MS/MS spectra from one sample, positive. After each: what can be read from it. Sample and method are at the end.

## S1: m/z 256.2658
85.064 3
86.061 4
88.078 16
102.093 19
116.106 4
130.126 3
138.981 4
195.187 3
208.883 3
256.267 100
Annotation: Ion C16H34NO+, likely [M+H]+ of C16H33NO; structure open. Estimated probability 0.79. It comes off at 3.6 min.
Peak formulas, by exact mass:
- m/z 85.064 C5H9O+
- m/z 86.061 C4H8NO+
- m/z 88.078 C4H10NO+
- m/z 102.093 C5H12NO+
- m/z 116.106 C6H14NO+
- m/z 256.267 C16H34NO+ (precursor)

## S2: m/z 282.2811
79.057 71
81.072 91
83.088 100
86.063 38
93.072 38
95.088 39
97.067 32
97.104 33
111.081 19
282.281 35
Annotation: Tentative composition C18H36NO+. A better scan would help confirm this. Much of the strong signal is not assigned to this ion. It comes off at 3.7 min.

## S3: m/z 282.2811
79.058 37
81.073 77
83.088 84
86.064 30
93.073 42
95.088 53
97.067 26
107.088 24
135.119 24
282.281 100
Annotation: Tentative composition C18H36NO+. A better scan would help confirm this. Much of the strong signal is not assigned to this ion. It comes off at 3.7 min.

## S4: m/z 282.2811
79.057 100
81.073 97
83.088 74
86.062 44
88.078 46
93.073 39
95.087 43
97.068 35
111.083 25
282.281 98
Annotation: Composition C18H36NO+; not identified further. Much of the strong signal is not assigned to this ion. It comes off at 3.8 min.

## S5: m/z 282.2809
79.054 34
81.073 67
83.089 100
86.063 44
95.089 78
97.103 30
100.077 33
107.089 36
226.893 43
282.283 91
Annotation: Tentative composition C18H36NO+. A better scan would help confirm this. Much of the strong signal is not assigned to this ion. It comes off at 3.8 min.

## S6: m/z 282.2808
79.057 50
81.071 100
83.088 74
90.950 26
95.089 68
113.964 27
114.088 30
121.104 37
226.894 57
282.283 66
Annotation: Tentative composition C18H36NO+. Much of the strong signal is not assigned to this ion. It comes off at 3.8 min.

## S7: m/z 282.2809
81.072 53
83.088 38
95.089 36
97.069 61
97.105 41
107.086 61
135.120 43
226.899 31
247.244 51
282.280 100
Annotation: Composition C18H36NO+; not identified further. Much of the strong signal is not assigned to this ion. It comes off at 3.8 min.

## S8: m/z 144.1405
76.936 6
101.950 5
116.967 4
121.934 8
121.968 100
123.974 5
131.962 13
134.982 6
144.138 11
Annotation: Reads as inorganic or metal-containing ion. A better scan would help confirm this. Estimated probability 0.70. It comes off at 3.9 min.

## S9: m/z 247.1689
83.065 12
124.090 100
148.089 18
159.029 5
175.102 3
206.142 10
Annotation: Tentative composition C16H23O2+. Estimated probability 0.54. It comes off at 3.9 min.

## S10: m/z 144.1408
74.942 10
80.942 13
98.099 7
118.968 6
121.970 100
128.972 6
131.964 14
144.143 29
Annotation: Reads as inorganic or metal-containing ion. Estimated probability 0.80. It comes off at 4.2 min.

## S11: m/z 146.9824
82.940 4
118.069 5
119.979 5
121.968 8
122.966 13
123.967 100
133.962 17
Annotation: Reads as inorganic or metal-containing ion. Estimated probability 0.80. It comes off at 4.2 min.

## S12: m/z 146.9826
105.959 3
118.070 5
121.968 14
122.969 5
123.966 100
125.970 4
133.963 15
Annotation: Reads as inorganic or metal-containing ion. Estimated probability 0.80. It comes off at 4.4 min.

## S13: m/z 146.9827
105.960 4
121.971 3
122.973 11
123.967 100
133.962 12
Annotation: Reads as inorganic or metal-containing ion. Estimated probability 0.80. It comes off at 5.0 min.

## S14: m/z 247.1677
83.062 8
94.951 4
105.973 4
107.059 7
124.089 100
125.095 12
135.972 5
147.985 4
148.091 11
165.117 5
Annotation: Tentative composition C12H19N6+. Estimated probability 0.74. It comes off at 5.0 min.
Peak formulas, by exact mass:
- m/z 83.062 C4H7N2+
- m/z 107.059 C6H7N2+
- m/z 124.089 C6H10N3+

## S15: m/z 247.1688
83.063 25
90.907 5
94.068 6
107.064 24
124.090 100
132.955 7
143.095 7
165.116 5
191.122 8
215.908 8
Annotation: Tentative composition C12H19N6+. A better scan would help confirm this. Much of the strong signal is not assigned to this ion. It comes off at 5.1 min.

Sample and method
Instrument: maXis
Run details: run type: blank
Study: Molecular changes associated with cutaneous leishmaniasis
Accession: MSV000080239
